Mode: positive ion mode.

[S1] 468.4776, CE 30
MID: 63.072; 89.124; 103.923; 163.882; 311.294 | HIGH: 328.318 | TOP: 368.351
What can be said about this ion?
Tentative composition C30H62NO2+. Confidence 0.75. The spectrum may be mixed. Elutes at 566 s.

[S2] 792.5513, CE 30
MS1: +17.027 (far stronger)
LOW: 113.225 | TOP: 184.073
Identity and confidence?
Likely formula C45H78NO8P ([M+H]+, ion C45H79NO8P+). Likely class: Glycerophospholipids. A better scan would help confirm this. Confidence 0.77. Elutes at 570 s.

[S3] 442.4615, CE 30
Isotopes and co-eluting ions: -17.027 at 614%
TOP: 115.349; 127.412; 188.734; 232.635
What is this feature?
Tentative composition C28H60NO2+. A better scan would help confirm this. Some main peaks are unassigned, so the spectrum may be mixed. Elutes at 569 s.

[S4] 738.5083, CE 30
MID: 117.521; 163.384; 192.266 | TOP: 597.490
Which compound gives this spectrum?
Tentative composition C41H73NO8P+. A better scan would help confirm this. Elutes at 567 s.

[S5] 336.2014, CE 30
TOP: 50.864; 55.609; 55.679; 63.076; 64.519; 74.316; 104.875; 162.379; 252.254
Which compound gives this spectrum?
Tentative composition C15H30NO7+. Another ion of the same compound would help confirm this. Some main peaks are unassigned, so the spectrum may be mixed. Elutes at 571 s.

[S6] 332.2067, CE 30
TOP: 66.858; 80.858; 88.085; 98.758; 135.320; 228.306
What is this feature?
Composition C16H30NO6+; not identified further. A better scan would help confirm this. Some main peaks are unassigned, so the spectrum may be mixed. Elutes at 566 s.

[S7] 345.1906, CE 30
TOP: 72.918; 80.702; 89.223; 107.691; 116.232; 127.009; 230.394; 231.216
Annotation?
Tentative composition C17H29O7+. Another ion of the same compound would help confirm this. Some main peaks are unassigned, so the spectrum may be mixed. Elutes at 565 s.

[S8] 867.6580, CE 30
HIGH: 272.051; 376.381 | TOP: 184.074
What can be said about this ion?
Tentative composition C49H92N2O8P+. Elutes at 567 s.

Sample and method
Species: Caenorhabditis elegans
Acquired on: Thermo Orbitrap ID-X Tribrid
Time: day 1 adult
Method: positive mode lipidomics, C18
Material: whole worms (day 1 adults)
Medium: NGM plates with OP50, 51 mM NaCl
Genotype: wild type
This injection: sample source: C.Elegans tissue
Project: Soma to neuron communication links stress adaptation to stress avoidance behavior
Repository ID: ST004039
